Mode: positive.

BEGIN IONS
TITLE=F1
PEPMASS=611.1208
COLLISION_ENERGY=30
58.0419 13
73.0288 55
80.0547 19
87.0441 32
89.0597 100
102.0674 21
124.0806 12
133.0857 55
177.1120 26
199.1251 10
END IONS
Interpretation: By mass alone: 89.0597 C4H9O2+, 87.0441 C4H7O2+, 73.0288 C3H5O2+. Candidate ion formulas, none certain: C19H32O20P+, score 0.81. The first would be C19H31O20P as [M+H]+. The spectrum may be mixed. Eluted at 648 s.

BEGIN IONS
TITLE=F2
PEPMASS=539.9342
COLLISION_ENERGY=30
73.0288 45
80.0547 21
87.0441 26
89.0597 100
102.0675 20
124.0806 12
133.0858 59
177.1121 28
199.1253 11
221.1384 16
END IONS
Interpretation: By mass alone: 89.0597 C4H9O2+, 87.0441 C4H7O2+, 73.0288 C3H5O2+. The spectrum may be mixed. Eluted at 658 s.

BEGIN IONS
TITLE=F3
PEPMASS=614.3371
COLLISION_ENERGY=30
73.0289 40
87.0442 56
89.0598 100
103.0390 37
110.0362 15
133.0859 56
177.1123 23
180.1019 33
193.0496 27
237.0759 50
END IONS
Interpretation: By mass alone: 89.0598 C4H9O2+, 87.0442 C4H7O2+, 73.0289 C3H5O2+. The spectrum may be mixed. Eluted at 650 s.

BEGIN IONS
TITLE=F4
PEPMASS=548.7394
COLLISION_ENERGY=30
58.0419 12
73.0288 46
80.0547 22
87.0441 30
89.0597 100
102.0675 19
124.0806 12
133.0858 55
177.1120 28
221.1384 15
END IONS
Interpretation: By mass alone: 89.0597 C4H9O2+, 87.0441 C4H7O2+, 73.0288 C3H5O2+. The spectrum may be mixed. Eluted at 660 s.

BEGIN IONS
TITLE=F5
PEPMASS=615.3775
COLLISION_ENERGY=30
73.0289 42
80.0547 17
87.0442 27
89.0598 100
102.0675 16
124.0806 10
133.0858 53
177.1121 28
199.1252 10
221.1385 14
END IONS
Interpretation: By mass alone: 89.0598 C4H9O2+, 87.0442 C4H7O2+, 73.0289 C3H5O2+. The spectrum may be mixed. Eluted at 648 s.

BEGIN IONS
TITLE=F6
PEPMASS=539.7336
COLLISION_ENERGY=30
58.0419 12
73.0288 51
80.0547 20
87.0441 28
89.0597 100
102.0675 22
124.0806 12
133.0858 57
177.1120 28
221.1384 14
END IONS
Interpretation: By mass alone: 89.0597 C4H9O2+, 87.0441 C4H7O2+, 73.0288 C3H5O2+. The spectrum may be mixed. Eluted at 659 s.

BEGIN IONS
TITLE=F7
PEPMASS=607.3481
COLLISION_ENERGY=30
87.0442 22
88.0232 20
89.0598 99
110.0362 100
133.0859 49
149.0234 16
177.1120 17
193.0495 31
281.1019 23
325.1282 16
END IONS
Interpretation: Tentative composition C29H47N6O8+. The call may need more than this one scan. Confidence 0.61. Eluted at 654 s.

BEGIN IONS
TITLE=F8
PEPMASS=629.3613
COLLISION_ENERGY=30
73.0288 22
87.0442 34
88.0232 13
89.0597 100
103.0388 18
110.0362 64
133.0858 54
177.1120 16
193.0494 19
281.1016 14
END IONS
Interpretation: By mass alone: 89.0597 C4H9O2+, 87.0442 C4H7O2+, 73.0288 C3H5O2+. Eluted at 659 s.

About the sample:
Acquired on: Thermo Scientific Q Exactive Plus
